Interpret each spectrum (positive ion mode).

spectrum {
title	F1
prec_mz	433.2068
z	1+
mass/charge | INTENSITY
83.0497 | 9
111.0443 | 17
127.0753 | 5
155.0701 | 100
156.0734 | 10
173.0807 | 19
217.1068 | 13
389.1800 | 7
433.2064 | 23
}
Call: Tentatively 1,4,7,14,17,20-hexaoxacyclohexacosane-8,13,21,26-tetrone, O=C1CCCCC(=O)OCCOCCOC(=O)CCCCC(=O)OCCOCCO1 (C20H32O10, [M+H]+). Likely class: Carboxylic acids and derivatives. Retention 682 s.
Fragment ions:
- 433.2064: C20H33O10+ precursor
- 389.1800: C18H29O9+ (loss of C2H4O)
- 217.1068: C10H17O5+
- 173.0807: C8H13O4+
- 127.0753: C7H11O2+
- 111.0443: C6H7O2+
- 83.0497: C5H7O+
Candidates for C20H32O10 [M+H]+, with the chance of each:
- 1,4,7,14,17,20-hexaoxacyclohexacosane-8,13,21,26-tetrone, O=C1CCCCC(=O)OCCOCCOC(=O)CCCCC(=O)OCCOCCO1 (67%)
- not listed (33%)

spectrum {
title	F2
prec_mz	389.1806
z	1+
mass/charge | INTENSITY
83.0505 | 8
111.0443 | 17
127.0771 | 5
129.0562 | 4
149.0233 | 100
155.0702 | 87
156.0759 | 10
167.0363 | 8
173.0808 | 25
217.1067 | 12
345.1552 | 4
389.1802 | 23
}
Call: Tentatively 1,4,7,14,17-pentaoxacyclotricosane-8,13,18,23-tetrone, O=C1CCCCC(=O)OCCOC(=O)CCCCC(=O)OCCOCCO1 (C18H28O9, [M+H]+). Retention 679 s.
Fragment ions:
- 389.1802: C18H29O9+ precursor
- 345.1552: C16H25O8+ (loss of C2H4O)
- 217.1067: C10H17O5+
- 173.0808: C8H13O4+
- 167.0363: C8H7O4+
- 149.0233: C8H5O3+
- 129.0562: C6H9O3+
- 127.0771: C7H11O2+
- 111.0443: C6H7O2+
- 83.0505: C5H7O+
Candidates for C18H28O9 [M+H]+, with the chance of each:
- 1,4,7,14,17-pentaoxacyclotricosane-8,13,18,23-tetrone, O=C1CCCCC(=O)OCCOC(=O)CCCCC(=O)OCCOCCO1 (65%)
- not listed (35%)

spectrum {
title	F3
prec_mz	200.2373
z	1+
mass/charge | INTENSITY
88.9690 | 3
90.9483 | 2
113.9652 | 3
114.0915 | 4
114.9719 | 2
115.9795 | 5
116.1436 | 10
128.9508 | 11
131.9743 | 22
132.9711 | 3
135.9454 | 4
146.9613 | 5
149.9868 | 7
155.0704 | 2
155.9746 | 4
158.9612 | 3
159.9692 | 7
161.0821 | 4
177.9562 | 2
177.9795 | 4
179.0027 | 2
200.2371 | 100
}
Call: Best ion formula, uncertain: C13H30N+. A better scan would help confirm this. Retention 677 s.

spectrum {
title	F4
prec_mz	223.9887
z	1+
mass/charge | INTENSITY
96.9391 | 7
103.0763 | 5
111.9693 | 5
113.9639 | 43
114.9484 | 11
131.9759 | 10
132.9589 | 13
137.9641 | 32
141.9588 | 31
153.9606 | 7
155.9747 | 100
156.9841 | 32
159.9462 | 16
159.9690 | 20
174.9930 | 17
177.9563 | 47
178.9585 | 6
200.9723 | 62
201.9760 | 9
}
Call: Likely inorganic or metal-containing ion. Retention 683 s.

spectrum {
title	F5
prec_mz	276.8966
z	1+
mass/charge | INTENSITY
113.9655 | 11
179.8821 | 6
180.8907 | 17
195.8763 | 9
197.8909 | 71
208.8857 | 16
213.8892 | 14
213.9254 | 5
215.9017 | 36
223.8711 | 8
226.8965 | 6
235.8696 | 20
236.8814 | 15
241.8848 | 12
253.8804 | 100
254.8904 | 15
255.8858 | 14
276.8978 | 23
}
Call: Likely inorganic or metal-containing ion. Retention 679 s.

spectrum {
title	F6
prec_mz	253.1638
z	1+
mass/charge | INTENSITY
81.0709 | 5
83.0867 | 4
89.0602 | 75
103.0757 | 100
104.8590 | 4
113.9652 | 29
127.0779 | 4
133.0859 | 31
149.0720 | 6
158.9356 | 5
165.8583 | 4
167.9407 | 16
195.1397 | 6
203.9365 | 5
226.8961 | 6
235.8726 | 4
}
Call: Likely 2,5,8,11,14-Pentaoxahexadecan-16-ol, COCCOCCOCCOCCOCCO (C11H24O6, [M+H]+). Retention 680 s.
Fragment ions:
- 133.0859: C6H13O3+
- 103.0757: C5H11O2+ (piece *CCOCCOC)
- 89.0602: C4H9O2+
- 83.0867: C6H11+
- 81.0709: C6H9+
Candidates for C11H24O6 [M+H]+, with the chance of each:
- 2,5,8,11,14-Pentaoxahexadecan-16-ol, COCCOCCOCCOCCOCCO (81%)
- not listed (19%)

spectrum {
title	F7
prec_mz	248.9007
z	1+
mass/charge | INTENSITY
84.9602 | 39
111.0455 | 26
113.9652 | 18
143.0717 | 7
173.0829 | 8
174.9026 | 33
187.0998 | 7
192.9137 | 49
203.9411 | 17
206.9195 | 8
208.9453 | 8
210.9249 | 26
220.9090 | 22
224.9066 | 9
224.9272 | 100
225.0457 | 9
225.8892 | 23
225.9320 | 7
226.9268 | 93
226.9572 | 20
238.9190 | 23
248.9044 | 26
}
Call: Likely inorganic or metal-containing ion. Retention 682 s.

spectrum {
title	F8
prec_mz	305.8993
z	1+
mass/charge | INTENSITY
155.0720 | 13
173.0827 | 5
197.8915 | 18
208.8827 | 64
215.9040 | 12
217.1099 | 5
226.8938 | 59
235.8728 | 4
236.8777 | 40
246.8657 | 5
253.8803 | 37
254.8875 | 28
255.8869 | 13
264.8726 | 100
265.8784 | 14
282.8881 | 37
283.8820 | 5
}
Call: Likely inorganic or metal-containing ion. Retention 677 s.

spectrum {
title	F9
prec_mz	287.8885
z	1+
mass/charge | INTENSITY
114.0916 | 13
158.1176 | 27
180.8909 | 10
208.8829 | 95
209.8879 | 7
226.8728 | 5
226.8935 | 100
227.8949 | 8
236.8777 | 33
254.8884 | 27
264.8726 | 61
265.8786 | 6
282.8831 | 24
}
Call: Likely inorganic or metal-containing ion. Retention 681 s.

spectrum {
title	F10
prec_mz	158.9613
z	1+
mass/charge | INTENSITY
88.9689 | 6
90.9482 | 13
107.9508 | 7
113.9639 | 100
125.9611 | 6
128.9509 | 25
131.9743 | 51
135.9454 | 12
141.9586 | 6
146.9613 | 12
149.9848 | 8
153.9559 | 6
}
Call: Likely inorganic or metal-containing ion. Retention 678 s.

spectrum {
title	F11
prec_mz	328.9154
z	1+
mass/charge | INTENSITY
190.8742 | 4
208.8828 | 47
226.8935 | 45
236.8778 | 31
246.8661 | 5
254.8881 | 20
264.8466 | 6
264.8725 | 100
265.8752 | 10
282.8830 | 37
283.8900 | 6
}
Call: Likely inorganic or metal-containing ion. Retention 678 s.

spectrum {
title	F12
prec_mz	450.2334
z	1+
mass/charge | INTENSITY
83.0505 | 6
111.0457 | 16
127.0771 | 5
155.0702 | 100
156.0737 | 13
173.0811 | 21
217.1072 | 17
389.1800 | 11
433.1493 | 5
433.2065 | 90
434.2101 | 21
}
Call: Likely 1,4,7,14,17,20-hexaoxacyclohexacosane-8,13,21,26-tetrone, O=C1CCCCC(=O)OCCOCCOC(=O)CCCCC(=O)OCCOCCO1 (C20H32O10, [M+NH4]+). Retention 677 s.
Fragment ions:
- 433.2065: C20H33O10+ (loss of NH3)
- 389.1800: C18H29O9+ (loss of C2H7NO)
- 217.1072: C10H17O5+
- 173.0811: C8H13O4+
- 127.0771: C7H11O2+
- 111.0457: C6H7O2+
- 83.0505: C5H7O+
Candidates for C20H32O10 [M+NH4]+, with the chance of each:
- 1,4,7,14,17,20-hexaoxacyclohexacosane-8,13,21,26-tetrone, O=C1CCCCC(=O)OCCOCCOC(=O)CCCCC(=O)OCCOCCO1 (74%)
- not listed (26%)

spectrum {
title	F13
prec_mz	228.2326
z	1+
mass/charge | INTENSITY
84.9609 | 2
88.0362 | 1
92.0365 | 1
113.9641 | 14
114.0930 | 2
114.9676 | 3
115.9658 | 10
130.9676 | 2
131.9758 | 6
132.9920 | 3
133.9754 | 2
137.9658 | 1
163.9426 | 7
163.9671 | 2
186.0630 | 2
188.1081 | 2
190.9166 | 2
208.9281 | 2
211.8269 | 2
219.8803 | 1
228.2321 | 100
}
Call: Likely inorganic or metal-containing ion. A better scan would help confirm this. Retention 679 s.

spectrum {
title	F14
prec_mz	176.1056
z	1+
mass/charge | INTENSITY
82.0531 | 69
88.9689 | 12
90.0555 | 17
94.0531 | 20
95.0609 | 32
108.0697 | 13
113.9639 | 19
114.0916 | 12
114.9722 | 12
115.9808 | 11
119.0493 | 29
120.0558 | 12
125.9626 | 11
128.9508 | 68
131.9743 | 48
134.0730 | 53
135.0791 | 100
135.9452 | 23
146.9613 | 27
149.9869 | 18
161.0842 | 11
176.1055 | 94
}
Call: Best ion formula, uncertain: C11H14NO+. This spectrum alone may not be enough to confirm it. Much of the strong signal is not assigned to this ion. Retention 679 s.

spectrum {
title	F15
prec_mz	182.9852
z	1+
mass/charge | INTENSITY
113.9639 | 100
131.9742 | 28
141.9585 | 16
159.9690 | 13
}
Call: Likely inorganic or metal-containing ion. Retention 678 s.

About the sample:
Organism: Homo sapiens
Mass spectrometer: Q Exactive
Preparation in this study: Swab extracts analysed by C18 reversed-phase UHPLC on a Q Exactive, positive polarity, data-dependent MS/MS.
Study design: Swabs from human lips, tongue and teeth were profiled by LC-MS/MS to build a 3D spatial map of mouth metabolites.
Material: mouth swab
Method: C18 RP-UHPLC, Q Exactive, positive mode
Data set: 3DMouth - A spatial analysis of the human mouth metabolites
